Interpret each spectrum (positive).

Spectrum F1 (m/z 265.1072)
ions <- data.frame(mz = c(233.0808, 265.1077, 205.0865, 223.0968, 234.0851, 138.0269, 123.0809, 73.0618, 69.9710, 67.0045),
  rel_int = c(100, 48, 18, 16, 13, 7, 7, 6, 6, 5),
  assignment = c("C13H13O4+ (CH4O lost)", "C14H17O5+ (precursor)", "C12H13O3+ (C2H4O2 lost)", "C12H15O4+ (C2H2O lost)", NA, NA, NA, NA, NA, NA))
Interpretation: C14H17O5+; most likely C14H16O5 as [M+H]+. No structure assigned. Estimated probability 0.85. RT = 330 s

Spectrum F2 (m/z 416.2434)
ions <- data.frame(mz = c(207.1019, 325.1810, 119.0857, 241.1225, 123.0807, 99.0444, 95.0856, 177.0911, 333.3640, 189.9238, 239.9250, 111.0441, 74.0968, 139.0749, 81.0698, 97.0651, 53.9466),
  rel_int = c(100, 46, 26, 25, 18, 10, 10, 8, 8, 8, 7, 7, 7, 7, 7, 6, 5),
  assignment = c("C12H15O3+", "C21H25O3+ (C3H9NO2 lost)", "C9H11+", "C16H17O2+", NA, "C5H7O2+", "C7H11+", "C11H13O2+", NA, NA, NA, "C6H7O2+", "C4H12N+", "C8H11O2+", "C6H9+", "C6H9O+", NA))
Interpretation: Best ion formula, uncertain: C24H34NO5+. Estimated probability 0.68. RT = 344 s

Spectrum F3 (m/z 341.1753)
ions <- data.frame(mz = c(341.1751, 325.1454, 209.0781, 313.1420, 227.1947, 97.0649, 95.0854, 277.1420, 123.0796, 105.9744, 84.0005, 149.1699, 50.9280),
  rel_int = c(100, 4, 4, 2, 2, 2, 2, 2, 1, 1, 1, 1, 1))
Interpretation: Best ion formula, uncertain: C21H25O4+. Another ion of the same compound would help confirm this. RT = 360 s

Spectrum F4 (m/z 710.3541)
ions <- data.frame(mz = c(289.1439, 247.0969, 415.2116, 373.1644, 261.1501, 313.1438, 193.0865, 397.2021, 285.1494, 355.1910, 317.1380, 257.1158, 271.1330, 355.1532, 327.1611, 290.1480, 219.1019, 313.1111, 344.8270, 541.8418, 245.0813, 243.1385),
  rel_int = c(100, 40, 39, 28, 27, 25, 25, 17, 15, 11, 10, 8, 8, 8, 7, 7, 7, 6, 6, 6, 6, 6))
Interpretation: Ranked ion formulas (unconfirmed): C39H52NO11+, score 0.35. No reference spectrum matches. RT = 366 s

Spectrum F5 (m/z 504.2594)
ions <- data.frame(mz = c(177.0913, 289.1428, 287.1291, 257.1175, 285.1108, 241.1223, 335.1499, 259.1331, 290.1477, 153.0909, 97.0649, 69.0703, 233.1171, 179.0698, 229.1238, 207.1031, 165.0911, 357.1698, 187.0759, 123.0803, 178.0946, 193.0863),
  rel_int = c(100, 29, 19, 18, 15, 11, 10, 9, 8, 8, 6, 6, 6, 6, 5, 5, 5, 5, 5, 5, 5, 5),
  assignment = c("C11H13O2+", "C17H21O4+", "C17H19O4+", "C16H17O3+", NA, "C16H17O2+", "C18H23O6+", "C16H19O3+", NA, "C9H13O2+", "C6H9O+", "C5H9+", "C14H17O3+", "C10H11O3+", "C15H17O2+", "C12H15O3+", "C10H13O2+", "C21H25O5+", "C12H11O2+", NA, NA, "C11H13O3+"))
Interpretation: Best ion formula, uncertain: C27H38NO8+. Estimated probability 0.56. RT = 369 s

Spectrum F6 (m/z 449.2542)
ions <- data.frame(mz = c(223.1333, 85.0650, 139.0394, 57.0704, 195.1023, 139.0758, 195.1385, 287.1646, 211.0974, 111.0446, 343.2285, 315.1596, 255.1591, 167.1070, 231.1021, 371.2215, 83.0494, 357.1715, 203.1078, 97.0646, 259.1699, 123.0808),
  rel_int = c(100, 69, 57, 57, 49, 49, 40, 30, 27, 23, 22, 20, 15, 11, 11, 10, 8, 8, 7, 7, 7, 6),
  assignment = c("C13H19O3+", "C5H9O+", "C7H7O3+", "C4H9+", "C11H15O3+", "C8H11O2+", "C12H19O2+", "C18H23O3+", "C11H15O4+", "C6H7O2+", "C22H31O3+", "C19H23O4+", "C14H23O4+", "C10H15O2+", "C14H15O3+", "C23H31O4+ (C2H6O3 lost)", "C5H7O+", NA, "C13H15O2+", "C6H9O+", "C17H23O2+", NA))
Interpretation: Best ion formula, uncertain: C25H37O7+. Estimated probability 0.63. RT = 385 s

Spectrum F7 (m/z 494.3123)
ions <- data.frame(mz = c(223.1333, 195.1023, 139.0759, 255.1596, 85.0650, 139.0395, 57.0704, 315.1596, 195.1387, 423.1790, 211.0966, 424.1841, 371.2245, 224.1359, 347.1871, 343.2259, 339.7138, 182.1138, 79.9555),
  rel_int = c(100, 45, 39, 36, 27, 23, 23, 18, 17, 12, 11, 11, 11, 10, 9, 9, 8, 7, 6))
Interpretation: Small ions: 139.0395 C7H7O3+, 85.0650 C5H9O+, 57.0704 C4H9+. No formula scored well. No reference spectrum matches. RT = 386 s

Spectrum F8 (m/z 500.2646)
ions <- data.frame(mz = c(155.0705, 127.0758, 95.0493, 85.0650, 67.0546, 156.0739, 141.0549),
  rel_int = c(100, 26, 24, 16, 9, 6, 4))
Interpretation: Small ions: 127.0758 C7H11O2+, 95.0493 C6H7O+, 85.0650 C5H9O+, 67.0546 C5H7+. No formula scored well. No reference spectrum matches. RT = 428 s

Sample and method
Sample origin: Homo sapiens
Instrument: Q Exactive
Preparation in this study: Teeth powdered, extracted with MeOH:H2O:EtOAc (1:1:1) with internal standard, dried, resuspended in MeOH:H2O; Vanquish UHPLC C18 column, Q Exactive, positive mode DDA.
Treatment: peroxymonosulfate bleaching
Material: tooth crown (enamel and dentin)
Method: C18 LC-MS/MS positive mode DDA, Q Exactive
Project: phase 3 300 human teeth samples
